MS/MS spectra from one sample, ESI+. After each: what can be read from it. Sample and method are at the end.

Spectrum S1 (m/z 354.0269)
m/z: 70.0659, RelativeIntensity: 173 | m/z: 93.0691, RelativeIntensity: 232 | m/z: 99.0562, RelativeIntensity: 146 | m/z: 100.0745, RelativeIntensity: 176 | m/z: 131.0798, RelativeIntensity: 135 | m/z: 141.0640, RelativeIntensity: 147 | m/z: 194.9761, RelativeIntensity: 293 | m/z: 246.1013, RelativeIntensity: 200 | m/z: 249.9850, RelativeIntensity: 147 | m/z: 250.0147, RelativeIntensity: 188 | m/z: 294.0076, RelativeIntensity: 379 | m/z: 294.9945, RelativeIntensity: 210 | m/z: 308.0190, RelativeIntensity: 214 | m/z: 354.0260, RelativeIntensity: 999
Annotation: Precursor loses C2H4O2 to 294.0076. Low-mass fragments fit 99.0562 C4H7N2O+, 93.0691 C7H9+, 70.0659 C4H8N+. Formula: undetermined. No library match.

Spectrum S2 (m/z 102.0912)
m/z: 41.0396, RelativeIntensity: 999 | m/z: 43.0185, RelativeIntensity: 141, assignment: C2H3O+ (C3H9N lost) | m/z: 44.0203, RelativeIntensity: 115 | m/z: 44.0502, RelativeIntensity: 501, assignment: C2H6N+ (C3H6O lost) | m/z: 55.0553, RelativeIntensity: 469 | m/z: 56.0493, RelativeIntensity: 941, assignment: C3H6N+ (C2H6O lost) | m/z: 57.0340, RelativeIntensity: 255, assignment: C3H5O+ (C2H7N lost) | m/z: 57.0528, RelativeIntensity: 318 | m/z: 57.0707, RelativeIntensity: 603, assignment: C4H9+ (CH3NO lost) | m/z: 58.0643, RelativeIntensity: 416, assignment: C3H8N+ (C2H4O lost) | m/z: 67.0556, RelativeIntensity: 697 | m/z: 74.0590, RelativeIntensity: 147, assignment: C3H8NO+ (C2H4 lost) | m/z: 84.0814, RelativeIntensity: 330, assignment: C5H10N+ (H2O lost) | m/z: 85.0835, RelativeIntensity: 125
Annotation: Ion formula C5H12NO+; adduct and structure open. Estimated probability 1.00.

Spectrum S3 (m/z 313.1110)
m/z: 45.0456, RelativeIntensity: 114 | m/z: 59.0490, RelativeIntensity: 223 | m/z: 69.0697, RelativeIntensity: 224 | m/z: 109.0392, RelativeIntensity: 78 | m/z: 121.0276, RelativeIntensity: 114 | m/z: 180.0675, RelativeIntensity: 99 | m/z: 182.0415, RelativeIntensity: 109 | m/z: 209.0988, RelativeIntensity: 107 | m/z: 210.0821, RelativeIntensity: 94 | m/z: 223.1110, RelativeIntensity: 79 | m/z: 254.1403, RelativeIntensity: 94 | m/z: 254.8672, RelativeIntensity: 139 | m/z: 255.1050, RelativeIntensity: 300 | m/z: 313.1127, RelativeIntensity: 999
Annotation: Low-mass fragments fit 109.0392 C5H5N2O+, 69.0697 C5H9+, 59.0490 C3H7O+. Formula: undetermined. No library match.

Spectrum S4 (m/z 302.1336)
m/z: 45.0345, RelativeIntensity: 36 | m/z: 83.0603, RelativeIntensity: 54, assignment: C4H7N2+ | m/z: 96.0684, RelativeIntensity: 44 | m/z: 99.0903, RelativeIntensity: 45 | m/z: 109.0758, RelativeIntensity: 65, assignment: C6H9N2+ (C6H11NO6 lost) | m/z: 125.0703, RelativeIntensity: 55, assignment: C6H9N2O+ (C6H11NO5 lost) | m/z: 126.1019, RelativeIntensity: 102, assignment: C6H12N3+ (C6H8O6 lost) | m/z: 141.0635, RelativeIntensity: 37 | m/z: 154.0181, RelativeIntensity: 40 | m/z: 170.0917, RelativeIntensity: 999, assignment: C7H12N3O2+ (C5H8O4 lost) | m/z: 197.0347, RelativeIntensity: 47 | m/z: 199.0124, RelativeIntensity: 71 | m/z: 229.9975, RelativeIntensity: 30 | m/z: 240.1930, RelativeIntensity: 31
Annotation: Tentative composition C12H20N3O6+. Estimated probability 0.78.
Chance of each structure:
- C[n+]1cc(CC(N)C(=O)O)n(C2OC(CO)C(O)C2O)c1 as [M]+, p=14%
- Cn1cncc1CC(NC1OC(CO)C(O)C1O)C(=O)O as [M+H]+ (in silico), p=12%
- something else, p=74%

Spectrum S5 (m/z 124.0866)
m/z: 42.0337, RelativeIntensity: 386, assignment: C2H4N+ (C4H6N2 lost) | m/z: 43.0183, RelativeIntensity: 119 | m/z: 83.0607, RelativeIntensity: 395, assignment: C4H7N2+ (C2H3N lost) | m/z: 83.0882, RelativeIntensity: 9 | m/z: 95.0586, RelativeIntensity: 81 | m/z: 105.0475, RelativeIntensity: 57 | m/z: 106.0668, RelativeIntensity: 72 | m/z: 107.0608, RelativeIntensity: 42, assignment: C6H7N2+ (NH3 lost) | m/z: 107.0757, RelativeIntensity: 91 | m/z: 122.0213, RelativeIntensity: 22 | m/z: 124.0867, RelativeIntensity: 999, assignment: precursor
Annotation: Ion formula C6H10N3+; adduct and structure open. This scan alone may not settle the call. Estimated probability 0.96.

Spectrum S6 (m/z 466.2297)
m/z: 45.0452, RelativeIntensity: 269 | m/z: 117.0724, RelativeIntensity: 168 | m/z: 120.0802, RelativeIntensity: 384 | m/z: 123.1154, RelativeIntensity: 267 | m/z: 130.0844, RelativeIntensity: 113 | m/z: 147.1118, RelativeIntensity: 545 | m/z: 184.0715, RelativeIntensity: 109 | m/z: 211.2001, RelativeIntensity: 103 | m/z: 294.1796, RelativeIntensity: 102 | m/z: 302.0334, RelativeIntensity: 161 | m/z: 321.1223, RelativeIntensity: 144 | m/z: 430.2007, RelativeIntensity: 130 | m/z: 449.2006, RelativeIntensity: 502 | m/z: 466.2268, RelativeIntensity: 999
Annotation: Low-mass fragments fit 147.1118 C6H15N2O2+, 120.0802 C8H10N+. Formula candidates: C21H32N5O7+ (score 0.26, explains 67%); C22H36N5O2S2+ (score 0.10, explains 69%). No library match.

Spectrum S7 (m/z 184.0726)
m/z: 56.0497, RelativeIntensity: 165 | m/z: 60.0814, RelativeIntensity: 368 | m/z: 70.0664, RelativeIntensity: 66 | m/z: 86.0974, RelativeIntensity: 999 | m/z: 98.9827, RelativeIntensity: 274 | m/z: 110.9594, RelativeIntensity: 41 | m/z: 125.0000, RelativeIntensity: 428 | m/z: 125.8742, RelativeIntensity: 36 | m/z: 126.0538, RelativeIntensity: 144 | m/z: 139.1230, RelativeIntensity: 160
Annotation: Tentative composition C5H15NO4P+. This spectrum alone may not be enough to confirm it.

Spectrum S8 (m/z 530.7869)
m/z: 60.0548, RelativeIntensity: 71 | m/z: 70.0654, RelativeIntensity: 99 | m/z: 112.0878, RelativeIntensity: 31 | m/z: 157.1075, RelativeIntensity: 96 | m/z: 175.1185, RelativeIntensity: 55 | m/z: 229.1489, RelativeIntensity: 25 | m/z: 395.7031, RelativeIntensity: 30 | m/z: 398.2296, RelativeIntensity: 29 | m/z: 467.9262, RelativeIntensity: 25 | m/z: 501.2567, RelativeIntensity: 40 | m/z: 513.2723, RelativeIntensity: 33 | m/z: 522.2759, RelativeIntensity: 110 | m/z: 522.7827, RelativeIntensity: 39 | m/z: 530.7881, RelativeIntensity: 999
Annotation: Low-mass fragments fit 157.1075 C6H13N4O+, 70.0654 C4H8N+. Formula: undetermined. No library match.

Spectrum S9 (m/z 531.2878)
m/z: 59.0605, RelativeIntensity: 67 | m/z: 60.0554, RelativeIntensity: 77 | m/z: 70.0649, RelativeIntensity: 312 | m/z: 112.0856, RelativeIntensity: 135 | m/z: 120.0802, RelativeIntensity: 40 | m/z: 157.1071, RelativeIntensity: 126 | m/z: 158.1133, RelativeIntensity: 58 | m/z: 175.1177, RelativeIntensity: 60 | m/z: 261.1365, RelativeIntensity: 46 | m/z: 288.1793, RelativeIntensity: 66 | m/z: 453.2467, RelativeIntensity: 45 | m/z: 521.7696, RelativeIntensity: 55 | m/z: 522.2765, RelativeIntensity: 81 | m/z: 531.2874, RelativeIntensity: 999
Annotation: Low-mass fragments fit 120.0802 C8H10N+, 70.0649 C4H8N+, 59.0605 C2H7N2+. Formula: undetermined. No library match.

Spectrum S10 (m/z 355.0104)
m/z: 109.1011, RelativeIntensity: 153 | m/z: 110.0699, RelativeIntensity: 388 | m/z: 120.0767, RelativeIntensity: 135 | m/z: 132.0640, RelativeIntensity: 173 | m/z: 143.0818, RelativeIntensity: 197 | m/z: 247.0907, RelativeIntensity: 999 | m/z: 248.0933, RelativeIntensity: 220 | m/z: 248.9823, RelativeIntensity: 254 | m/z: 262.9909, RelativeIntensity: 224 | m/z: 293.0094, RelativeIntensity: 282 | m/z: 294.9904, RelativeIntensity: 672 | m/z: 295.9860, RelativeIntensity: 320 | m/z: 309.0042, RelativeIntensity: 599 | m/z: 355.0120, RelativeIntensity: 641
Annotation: Precursor loses CH2O2 to 309.0042, C2H4O2 to 294.9904. Low-mass fragments fit 109.1011 C8H13+. Formula candidates: C14H16BrN2O2S+ (score 0.46, explains 58%). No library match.

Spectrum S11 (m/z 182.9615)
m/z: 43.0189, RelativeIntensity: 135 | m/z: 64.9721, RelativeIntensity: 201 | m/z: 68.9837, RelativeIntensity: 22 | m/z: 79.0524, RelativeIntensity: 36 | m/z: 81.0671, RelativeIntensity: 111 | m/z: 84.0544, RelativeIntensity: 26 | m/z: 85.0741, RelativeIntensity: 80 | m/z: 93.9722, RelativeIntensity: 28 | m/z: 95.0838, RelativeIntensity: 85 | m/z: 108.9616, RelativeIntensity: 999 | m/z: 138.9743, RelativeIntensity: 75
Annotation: Reads as inorganic or metal-containing ion. Estimated probability 0.80.

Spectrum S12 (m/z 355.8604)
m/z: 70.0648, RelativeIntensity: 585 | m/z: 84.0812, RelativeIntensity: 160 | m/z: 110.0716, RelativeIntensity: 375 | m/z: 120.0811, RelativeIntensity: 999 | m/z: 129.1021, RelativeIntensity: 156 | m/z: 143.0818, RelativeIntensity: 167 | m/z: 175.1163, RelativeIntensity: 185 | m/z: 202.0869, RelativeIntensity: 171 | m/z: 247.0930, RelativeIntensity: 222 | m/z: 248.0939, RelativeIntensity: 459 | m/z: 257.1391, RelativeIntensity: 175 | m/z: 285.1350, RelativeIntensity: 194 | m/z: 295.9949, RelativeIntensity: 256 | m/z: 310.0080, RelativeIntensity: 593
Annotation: Low-mass fragments fit 120.0811 C8H10N+, 84.0812 C5H10N+, 70.0648 C4H8N+. Formula: undetermined. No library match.

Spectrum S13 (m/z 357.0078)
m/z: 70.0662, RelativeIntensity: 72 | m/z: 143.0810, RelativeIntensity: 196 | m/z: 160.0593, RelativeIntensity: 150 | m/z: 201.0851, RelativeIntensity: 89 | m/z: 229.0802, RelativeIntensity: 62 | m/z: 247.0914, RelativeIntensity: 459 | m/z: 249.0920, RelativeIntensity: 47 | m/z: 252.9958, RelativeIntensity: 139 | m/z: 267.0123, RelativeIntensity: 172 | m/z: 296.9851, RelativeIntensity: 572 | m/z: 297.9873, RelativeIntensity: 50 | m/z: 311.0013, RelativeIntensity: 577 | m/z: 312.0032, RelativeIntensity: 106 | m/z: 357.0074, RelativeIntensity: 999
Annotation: Precursor loses CH2O2 to 311.0013. Low-mass fragments fit 143.0810 C6H11N2O2+. Formula: undetermined. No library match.

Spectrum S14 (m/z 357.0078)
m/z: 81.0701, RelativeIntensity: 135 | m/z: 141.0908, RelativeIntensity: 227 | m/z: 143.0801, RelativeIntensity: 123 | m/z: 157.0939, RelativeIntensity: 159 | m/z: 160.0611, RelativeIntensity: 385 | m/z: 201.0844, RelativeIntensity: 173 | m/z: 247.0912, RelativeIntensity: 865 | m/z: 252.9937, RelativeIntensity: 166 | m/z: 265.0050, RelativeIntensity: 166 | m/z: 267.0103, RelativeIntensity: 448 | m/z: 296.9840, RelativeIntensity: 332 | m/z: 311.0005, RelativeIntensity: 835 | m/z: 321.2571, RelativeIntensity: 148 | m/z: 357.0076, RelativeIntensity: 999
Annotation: Low-mass fragments fit 81.0701 C6H9+. Formula: undetermined. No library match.

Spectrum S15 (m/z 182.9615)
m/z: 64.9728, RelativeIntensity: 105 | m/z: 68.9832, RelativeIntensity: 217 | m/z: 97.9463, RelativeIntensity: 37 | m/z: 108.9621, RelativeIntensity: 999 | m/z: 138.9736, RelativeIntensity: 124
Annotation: Reads as inorganic or metal-containing ion. Estimated probability 0.80.

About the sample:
Source: Homo sapiens
Instrument: 6545 Q-TOF LC/MS
Study: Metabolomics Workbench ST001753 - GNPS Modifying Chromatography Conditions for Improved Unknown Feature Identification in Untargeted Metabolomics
